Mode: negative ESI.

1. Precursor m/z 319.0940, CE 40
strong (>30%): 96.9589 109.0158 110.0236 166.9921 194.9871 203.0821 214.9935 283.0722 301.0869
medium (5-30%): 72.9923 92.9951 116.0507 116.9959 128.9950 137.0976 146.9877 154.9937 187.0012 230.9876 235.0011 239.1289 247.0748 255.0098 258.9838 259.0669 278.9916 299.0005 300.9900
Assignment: No annotation. The spectrum may be mixed. Eluted at 329 s.

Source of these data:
Organism or sample type: Triticum aestivum
Acquired on: Thermo Q Exactive HF-X Orbitrap
Study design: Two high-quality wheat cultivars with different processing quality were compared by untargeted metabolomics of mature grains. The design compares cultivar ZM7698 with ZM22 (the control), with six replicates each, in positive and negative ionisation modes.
Run details: method: negative polarity, C18; extract: 80% methanol; material: grain; strain: Zhengmai 7698; cultivar: ZM7698
Dataset: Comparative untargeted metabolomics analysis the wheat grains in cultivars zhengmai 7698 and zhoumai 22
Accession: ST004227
